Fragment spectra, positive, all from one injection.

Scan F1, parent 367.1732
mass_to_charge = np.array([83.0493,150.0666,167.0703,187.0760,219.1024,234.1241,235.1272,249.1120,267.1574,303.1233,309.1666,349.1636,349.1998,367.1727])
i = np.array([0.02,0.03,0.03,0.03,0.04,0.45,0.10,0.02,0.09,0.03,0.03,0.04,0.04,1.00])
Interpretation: Tentative composition C17H28NaO7+. A better scan would help confirm this. Eluted at 161 s.

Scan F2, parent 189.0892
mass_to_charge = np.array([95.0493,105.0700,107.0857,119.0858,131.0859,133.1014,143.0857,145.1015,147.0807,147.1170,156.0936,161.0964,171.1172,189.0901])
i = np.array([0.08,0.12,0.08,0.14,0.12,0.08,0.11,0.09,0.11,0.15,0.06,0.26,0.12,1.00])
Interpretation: The ion is C10H14NaO2+. Another ion of the same compound would help confirm this. Eluted at 161 s.

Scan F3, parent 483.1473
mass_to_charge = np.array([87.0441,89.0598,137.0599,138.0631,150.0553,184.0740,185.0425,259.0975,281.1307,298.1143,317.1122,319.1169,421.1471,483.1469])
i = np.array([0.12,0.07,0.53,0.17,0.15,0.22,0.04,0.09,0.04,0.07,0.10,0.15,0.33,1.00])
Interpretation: Low-mass fragments fit 89.0598 C4H9O2+, 87.0441 C4H7O2+. Eluted at 162 s.

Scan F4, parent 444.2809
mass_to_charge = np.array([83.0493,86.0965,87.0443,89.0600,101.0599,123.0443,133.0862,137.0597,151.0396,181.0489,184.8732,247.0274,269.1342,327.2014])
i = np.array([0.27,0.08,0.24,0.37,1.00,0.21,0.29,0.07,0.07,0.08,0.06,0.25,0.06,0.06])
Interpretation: Likely formula C19H38O10 ([M+NH4]+, ion C19H42NO10+). Eluted at 162 s.
Assigned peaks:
  83.0493 = C5H7O+
  87.0443 = C4H7O2+
  89.0600 = C4H9O2+
  101.0599 = C5H9O2+
  123.0443 = C7H7O2+
  133.0862 = C6H13O3+
  137.0597 = C8H9O2+
  151.0396 = C8H7O3+
  181.0489 = C9H9O4+
  327.2014 = C14H31O8+

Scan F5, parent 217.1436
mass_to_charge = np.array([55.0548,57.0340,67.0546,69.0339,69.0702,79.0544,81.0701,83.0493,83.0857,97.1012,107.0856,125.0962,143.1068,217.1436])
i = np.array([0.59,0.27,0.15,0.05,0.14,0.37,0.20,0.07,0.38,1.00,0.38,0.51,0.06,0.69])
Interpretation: A weak lead: MG 8:0;O, C11H22O5, [M+H-H2O]+. Eluted at 163 s.
Assigned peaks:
  55.0548 = C4H7+
  57.0340 = C3H5O+
  67.0546 = C5H7+
  69.0339 = C4H5O+
  69.0702 = C5H9+
  79.0544 = C6H7+
  81.0701 = C6H9+
  83.0493 = C5H7O+
  83.0857 = C6H11+
  97.1012 = C7H13+
  107.0856 = C8H11+
  125.0962 = C8H13O+ (C3H8O3 lost)
  143.1068 = C8H15O2+ (C3H6O2 lost)
  217.1436 = C11H21O4+ (precursor)

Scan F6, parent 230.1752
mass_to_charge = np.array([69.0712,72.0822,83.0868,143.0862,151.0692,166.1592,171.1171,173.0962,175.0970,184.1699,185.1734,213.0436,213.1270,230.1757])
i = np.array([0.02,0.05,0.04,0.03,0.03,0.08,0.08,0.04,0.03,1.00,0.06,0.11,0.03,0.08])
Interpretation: Likely formula C12H23NO3 ([M+H]+, ion C12H24NO3+). Eluted at 163 s.
Assigned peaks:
  166.1592 = C11H20N+ (CH2O2 + H2O lost)
  184.1699 = C11H22NO+ (CH2O2 lost)
  230.1757 = C12H24NO3+ (precursor)

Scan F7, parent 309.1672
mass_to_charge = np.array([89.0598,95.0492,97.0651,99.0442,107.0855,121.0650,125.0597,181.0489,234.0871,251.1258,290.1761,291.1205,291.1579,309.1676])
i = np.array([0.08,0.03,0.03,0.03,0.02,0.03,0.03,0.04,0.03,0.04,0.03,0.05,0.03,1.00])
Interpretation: Likely formula C15H26O5 ([M+Na]+, ion C15H26NaO5+). A better scan would help confirm this. Eluted at 164 s.
Assigned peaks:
  89.0598 = C4H9O2+
  95.0492 = C6H7O+
  97.0651 = C6H9O+
  99.0442 = C5H7O2+
  107.0855 = C8H11+
  121.0650 = C8H9O+
  125.0597 = C7H9O2+
  251.1258 = C12H20NaO4+ (C3H6O lost)
  291.1579 = C15H24NaO4+ (H2O lost)
  309.1676 = C15H26NaO5+ (precursor)

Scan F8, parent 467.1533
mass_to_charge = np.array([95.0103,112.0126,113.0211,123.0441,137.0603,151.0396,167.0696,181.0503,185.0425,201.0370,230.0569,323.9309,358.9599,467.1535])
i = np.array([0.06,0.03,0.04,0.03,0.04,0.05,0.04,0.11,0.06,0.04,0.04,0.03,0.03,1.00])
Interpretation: Tentative composition C20H28NaO11+. A better scan would help confirm this. Eluted at 164 s.
Assigned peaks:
  95.0103 = C3H4NaO2+
  113.0211 = C3H6NaO3+
  123.0441 = C7H7O2+
  137.0603 = C8H9O2+
  151.0396 = C8H7O3+
  167.0696 = C9H11O3+
  181.0503 = C9H9O4+
  185.0425 = C6H10NaO5+
  201.0370 = C6H10NaO6+
  230.0569 = C13H10O4+•
  467.1535 = C20H28NaO11+ (precursor)

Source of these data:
Organism or sample type: Homo sapiens
Acquired on: Q Exactive
Study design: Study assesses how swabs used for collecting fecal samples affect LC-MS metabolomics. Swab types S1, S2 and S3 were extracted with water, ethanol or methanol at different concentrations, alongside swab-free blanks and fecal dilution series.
Sample metadata: swab type: S2; method: C18 RP-UHPLC Q Exactive positive; extract: 90% methanol; material: feces
Project: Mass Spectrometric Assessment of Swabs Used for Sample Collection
